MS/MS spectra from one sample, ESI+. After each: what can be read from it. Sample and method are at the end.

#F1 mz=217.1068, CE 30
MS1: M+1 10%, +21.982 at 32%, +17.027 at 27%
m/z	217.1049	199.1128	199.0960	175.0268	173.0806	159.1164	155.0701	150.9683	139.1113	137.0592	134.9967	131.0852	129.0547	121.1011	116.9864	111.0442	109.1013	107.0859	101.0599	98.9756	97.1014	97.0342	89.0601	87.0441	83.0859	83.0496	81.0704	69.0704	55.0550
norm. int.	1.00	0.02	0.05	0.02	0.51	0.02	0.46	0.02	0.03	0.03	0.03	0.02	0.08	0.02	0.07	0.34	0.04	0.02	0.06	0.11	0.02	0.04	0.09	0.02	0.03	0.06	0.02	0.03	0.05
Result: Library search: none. Formula: undetermined. Mass differences fit H2O to 199.0960. By mass alone: 129.0547 C6H9O3+, 111.0442 C6H7O2+, 109.1013 C8H13+, 101.0599 C5H9O2+, 89.0601 C4H9O2+, 83.0859 C6H11+, 83.0496 C5H7O+, 69.0704 C5H9+. Elutes at 390 s.

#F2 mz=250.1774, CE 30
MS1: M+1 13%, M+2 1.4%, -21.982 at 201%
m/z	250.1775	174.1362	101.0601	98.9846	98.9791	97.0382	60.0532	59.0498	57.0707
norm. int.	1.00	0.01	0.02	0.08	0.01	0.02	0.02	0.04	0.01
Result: The ion is C13H25NNaO2+. Another ion of the same compound would help confirm this. Elutes at 391 s.

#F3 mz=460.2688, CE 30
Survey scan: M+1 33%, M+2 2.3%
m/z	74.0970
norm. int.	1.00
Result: Tentative composition C26H38NO6+. Estimated probability 0.62. Elutes at 393 s.
Annotated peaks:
74.0970 C4H12N+

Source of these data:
Organism or sample type: Mus musculus
MS platform: Thermo Q Exactive Plus Orbitrap
Study design: Mouse N2A cells lacking Piezo1 were transfected with an empty tdTomato vector (mock), TMEM120A or TMEM120B. Lipid profiles were compared to test whether TMEM120A changes cellular lipid content, which could explain its inhibition of PIEZO2 channels.
Run details: material: Neuro2A cells; time: 48 hours after transfection; strain: N2A Piezo1 knockout cell line; method: positive ionization, reversed phase lipidomics; chromatography: Reversed phase; Agilent InfinityLab Poroshell 120 EC-C18 (100 x 3mm,2.7um)
Data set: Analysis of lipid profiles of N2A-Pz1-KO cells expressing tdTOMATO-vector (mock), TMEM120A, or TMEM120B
